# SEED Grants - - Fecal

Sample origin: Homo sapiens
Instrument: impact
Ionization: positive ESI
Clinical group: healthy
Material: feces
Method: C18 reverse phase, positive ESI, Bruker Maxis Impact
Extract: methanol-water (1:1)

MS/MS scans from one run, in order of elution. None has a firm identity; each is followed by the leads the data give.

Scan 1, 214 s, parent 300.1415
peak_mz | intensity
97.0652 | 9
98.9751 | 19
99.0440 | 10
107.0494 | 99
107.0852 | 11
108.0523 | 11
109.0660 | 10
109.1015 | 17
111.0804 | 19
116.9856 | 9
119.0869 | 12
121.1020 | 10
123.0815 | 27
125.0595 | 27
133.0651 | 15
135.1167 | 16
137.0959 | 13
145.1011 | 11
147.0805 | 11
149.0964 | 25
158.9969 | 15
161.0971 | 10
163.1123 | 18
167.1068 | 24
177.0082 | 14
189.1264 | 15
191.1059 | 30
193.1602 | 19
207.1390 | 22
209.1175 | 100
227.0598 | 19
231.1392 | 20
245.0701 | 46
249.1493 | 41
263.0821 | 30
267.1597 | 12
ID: Reads as calcium adduct ion (CaC17H24O2+). (p = 0.54)

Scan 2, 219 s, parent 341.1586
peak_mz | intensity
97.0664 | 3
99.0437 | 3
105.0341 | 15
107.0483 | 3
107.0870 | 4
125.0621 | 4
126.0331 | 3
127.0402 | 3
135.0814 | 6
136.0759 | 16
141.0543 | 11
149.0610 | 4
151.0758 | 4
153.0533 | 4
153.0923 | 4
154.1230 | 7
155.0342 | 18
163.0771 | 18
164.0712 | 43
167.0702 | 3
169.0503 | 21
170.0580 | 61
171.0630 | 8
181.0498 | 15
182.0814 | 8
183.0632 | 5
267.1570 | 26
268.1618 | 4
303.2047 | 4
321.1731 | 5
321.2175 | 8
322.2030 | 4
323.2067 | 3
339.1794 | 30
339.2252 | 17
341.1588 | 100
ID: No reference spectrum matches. Formula: undetermined. Low-mass fragments fit 153.0923 C9H13O2+, 135.0814 C9H11O+, 127.0402 C6H7O3+.

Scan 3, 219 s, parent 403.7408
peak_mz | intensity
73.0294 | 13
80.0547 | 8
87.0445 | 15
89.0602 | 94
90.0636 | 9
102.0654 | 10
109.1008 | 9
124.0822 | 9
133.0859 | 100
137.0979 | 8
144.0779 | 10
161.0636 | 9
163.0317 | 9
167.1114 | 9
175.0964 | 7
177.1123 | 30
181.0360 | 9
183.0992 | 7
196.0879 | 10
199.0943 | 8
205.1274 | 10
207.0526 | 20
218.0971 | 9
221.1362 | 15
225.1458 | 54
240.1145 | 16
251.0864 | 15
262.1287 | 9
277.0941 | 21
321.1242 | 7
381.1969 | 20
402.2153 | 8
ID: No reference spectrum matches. Formula: undetermined. Low-mass fragments fit 109.1008 C8H13+, 89.0602 C4H9O2+, 87.0445 C4H7O2+, 73.0294 C3H5O2+.

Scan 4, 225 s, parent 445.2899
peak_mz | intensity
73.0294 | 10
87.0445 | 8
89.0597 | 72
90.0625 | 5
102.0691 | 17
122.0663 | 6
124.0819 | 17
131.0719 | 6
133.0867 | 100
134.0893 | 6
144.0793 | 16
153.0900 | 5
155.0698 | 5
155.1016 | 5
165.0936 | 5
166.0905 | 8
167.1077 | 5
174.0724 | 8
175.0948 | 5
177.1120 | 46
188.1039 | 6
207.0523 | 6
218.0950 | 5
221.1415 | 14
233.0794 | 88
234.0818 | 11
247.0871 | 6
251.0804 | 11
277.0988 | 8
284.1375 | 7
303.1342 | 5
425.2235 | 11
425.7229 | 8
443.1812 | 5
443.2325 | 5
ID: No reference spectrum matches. Formula: undetermined. Low-mass fragments fit 133.0867 C6H13O3+, 89.0597 C4H9O2+, 87.0445 C4H7O2+, 73.0294 C3H5O2+.

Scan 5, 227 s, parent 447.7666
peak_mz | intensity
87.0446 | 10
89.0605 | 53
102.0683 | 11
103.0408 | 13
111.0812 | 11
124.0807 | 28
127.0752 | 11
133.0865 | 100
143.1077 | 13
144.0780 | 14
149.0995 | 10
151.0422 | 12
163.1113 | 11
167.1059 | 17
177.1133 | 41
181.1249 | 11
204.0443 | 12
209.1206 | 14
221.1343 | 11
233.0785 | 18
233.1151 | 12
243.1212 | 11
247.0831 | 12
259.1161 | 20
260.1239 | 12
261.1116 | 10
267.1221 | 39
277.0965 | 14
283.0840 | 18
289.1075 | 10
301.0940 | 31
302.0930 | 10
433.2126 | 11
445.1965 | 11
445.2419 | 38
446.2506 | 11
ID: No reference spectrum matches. Formula: undetermined. Low-mass fragments fit 143.1077 C8H15O2+, 133.0865 C6H13O3+, 111.0812 C7H11O+, 89.0605 C4H9O2+, 87.0446 C4H7O2+.

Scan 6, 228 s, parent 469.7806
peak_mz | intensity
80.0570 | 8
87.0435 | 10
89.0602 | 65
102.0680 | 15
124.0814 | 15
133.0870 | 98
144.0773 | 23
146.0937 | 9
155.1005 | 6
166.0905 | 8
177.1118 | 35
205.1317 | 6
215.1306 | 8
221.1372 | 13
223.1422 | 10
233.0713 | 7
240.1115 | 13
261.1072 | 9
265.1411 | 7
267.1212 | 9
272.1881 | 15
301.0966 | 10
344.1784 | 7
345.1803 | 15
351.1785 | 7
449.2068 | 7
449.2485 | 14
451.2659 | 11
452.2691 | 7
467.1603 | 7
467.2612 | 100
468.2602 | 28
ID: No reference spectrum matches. Formula: undetermined. Low-mass fragments fit 133.0870 C6H13O3+, 89.0602 C4H9O2+.

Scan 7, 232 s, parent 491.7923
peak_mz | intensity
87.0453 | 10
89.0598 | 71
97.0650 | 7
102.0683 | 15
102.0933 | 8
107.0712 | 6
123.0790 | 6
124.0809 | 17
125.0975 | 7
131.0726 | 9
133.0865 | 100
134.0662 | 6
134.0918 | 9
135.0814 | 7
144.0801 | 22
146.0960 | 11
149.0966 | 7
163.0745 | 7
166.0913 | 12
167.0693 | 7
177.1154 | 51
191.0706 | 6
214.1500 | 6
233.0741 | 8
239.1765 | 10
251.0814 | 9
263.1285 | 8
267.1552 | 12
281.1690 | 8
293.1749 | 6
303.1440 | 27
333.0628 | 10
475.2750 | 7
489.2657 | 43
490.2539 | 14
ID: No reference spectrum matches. Formula: undetermined. Low-mass fragments fit 135.0814 C9H11O+, 133.0865 C6H13O3+, 125.0975 C8H13O+, 107.0712 C4H11O3+, 89.0598 C4H9O2+.

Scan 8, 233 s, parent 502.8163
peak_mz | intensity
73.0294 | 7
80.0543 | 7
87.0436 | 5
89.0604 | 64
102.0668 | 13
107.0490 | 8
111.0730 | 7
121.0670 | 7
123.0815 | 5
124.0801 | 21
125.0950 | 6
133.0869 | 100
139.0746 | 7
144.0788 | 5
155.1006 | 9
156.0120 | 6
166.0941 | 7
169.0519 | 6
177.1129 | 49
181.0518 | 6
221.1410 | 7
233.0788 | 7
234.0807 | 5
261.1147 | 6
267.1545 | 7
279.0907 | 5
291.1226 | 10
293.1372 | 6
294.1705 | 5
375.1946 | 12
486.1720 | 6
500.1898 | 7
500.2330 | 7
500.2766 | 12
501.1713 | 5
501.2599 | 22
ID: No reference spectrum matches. Formula: undetermined. Low-mass fragments fit 133.0869 C6H13O3+, 123.0815 C8H11O+, 89.0604 C4H9O2+, 87.0436 C4H7O2+, 73.0294 C3H5O2+.

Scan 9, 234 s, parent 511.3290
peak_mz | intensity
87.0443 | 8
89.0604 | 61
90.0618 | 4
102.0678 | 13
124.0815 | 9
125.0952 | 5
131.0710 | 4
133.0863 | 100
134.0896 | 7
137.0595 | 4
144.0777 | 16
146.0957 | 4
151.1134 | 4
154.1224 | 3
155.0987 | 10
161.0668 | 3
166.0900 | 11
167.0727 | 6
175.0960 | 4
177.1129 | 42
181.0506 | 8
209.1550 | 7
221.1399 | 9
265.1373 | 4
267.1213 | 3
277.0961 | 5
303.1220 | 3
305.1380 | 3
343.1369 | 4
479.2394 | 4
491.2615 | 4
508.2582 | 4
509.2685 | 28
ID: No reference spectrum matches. Formula: undetermined. Low-mass fragments fit 89.0604 C4H9O2+, 87.0443 C4H7O2+.

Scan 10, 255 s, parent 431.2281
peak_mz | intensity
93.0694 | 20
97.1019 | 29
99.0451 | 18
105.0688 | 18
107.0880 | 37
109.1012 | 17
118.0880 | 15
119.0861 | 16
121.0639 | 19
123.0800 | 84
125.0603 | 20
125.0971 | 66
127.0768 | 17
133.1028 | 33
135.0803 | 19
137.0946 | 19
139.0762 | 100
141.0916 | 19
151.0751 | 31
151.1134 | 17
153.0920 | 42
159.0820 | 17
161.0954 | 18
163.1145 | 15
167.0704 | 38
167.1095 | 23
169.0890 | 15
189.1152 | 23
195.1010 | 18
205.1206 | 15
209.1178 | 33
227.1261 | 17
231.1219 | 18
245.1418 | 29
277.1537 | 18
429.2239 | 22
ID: Ion formula probably C21H35O9+. (p = 0.54).
Assigned peaks: 93.0694 = C7H9+; 97.1019 = C7H13+; 99.0451 = C5H7O2+; 109.1012 = C8H13+; 119.0861 = C9H11+; 123.0800 = C8H11O+; 125.0603 = C7H9O2+; 125.0971 = C8H13O+; 127.0768 = C7H11O2+; 135.0803 = C9H11O+; 139.0762 = C8H11O2+; 141.0916 = C8H13O2+; 151.0751 = C9H11O2+; 153.0920 = C9H13O2+; 159.0820 = C11H11O+; 167.0704 = C9H11O3+; 209.1178 = C12H17O3+

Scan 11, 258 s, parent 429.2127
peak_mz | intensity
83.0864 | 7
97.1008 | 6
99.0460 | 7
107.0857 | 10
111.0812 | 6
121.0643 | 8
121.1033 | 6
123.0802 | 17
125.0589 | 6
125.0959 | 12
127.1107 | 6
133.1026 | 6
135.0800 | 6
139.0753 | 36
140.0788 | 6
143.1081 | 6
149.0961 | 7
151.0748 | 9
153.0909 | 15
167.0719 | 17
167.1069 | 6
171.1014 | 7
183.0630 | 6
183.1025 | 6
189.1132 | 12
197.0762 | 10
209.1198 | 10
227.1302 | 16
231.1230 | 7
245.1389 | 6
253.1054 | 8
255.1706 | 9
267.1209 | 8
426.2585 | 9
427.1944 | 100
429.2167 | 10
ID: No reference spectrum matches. Formula: undetermined. Low-mass fragments fit 167.0719 C9H11O3+, 143.1081 C8H15O2+, 111.0812 C7H11O+, 107.0857 C8H11+, 97.1008 C7H13+, 83.0864 C6H11+.

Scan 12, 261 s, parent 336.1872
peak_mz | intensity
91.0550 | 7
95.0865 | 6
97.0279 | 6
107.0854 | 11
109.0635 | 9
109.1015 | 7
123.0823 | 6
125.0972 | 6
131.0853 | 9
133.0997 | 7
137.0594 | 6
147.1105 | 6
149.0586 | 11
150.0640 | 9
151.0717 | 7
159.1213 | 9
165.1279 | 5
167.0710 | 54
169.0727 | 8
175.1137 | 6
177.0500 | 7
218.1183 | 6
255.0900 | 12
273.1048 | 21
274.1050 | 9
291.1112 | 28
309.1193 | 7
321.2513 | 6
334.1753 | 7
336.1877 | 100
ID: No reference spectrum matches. Formula: undetermined. Low-mass fragments fit 131.0853 C10H11+, 125.0972 C8H13O+, 109.1015 C8H13+, 107.0854 C8H11+, 95.0865 C7H11+, 91.0550 C7H7+.

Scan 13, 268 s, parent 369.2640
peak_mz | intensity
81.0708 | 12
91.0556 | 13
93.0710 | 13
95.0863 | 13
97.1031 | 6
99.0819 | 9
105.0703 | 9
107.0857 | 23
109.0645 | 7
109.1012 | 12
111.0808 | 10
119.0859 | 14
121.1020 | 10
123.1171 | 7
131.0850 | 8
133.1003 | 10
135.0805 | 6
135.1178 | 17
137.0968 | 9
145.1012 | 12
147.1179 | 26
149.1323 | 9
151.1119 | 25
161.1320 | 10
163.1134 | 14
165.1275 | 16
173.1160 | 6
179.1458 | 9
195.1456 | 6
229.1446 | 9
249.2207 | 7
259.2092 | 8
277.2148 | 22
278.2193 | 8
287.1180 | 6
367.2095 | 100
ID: C21H37O5+; most likely C21H36O5 as [M+H]+. No structure assigned. (p = 0.80).
Assigned peaks: 81.0708 = C6H9+; 91.0556 = C7H7+; 93.0710 = C7H9+; 95.0863 = C7H11+; 105.0703 = C8H9+; 107.0857 = C8H11+; 109.0645 = C7H9O+; 109.1012 = C8H13+; 111.0808 = C7H11O+; 119.0859 = C9H11+; 121.1020 = C9H13+; 123.1171 = C9H15+; 135.0805 = C9H11O+; 135.1178 = C10H15+; 137.0968 = C9H13O+; 145.1012 = C11H13+; 147.1179 = C11H15+; 149.1323 = C11H17+; 151.1119 = C10H15O+; 163.1134 = C11H15O+; 165.1275 = C11H17O+; 229.1446 = C12H21O4+

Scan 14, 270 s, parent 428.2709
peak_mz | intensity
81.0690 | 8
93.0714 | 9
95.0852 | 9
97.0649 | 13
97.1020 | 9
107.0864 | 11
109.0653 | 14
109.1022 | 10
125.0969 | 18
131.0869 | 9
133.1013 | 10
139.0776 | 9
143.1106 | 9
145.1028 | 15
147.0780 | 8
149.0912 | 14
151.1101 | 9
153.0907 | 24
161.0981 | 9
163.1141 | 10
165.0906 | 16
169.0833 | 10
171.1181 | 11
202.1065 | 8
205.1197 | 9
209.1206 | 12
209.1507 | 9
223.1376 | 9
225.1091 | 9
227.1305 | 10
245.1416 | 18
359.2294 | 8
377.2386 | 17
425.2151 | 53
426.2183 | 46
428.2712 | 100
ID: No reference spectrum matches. Formula: undetermined. Low-mass fragments fit 171.1181 C13H15+, 133.1013 C10H13+, 131.0869 C10H11+, 125.0969 C8H13O+, 109.1022 C8H13+, 109.0653 C7H9O+, 107.0864 C8H11+, 97.1020 C7H13+, 95.0852 C7H11+.

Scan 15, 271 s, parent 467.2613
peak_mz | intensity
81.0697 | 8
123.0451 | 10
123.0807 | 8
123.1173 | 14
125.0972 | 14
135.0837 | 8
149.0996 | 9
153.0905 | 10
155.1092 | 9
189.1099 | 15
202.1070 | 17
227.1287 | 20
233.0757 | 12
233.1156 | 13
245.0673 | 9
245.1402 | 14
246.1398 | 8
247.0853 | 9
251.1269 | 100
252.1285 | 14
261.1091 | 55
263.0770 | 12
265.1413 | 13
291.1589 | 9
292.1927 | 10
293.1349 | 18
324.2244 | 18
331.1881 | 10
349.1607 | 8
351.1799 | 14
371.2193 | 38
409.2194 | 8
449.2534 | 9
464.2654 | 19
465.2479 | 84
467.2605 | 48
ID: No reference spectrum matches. Formula: undetermined. Low-mass fragments fit 125.0972 C8H13O+, 123.1173 C9H15+, 123.0451 C7H7O2+, 81.0697 C6H9+.

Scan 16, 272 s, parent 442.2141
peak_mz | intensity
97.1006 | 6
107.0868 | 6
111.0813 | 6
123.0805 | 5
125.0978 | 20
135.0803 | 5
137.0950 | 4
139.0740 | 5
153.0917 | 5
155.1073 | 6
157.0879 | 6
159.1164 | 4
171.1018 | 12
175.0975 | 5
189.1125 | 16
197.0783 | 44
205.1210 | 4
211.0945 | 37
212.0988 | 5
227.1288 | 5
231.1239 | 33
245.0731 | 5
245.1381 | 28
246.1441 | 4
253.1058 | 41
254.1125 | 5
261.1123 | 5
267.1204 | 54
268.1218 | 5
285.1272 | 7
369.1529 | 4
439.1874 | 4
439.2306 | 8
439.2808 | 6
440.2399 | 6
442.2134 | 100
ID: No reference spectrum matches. Formula: undetermined. Low-mass fragments fit 155.1073 C9H15O2+, 111.0813 C7H11O+, 107.0868 C8H11+.
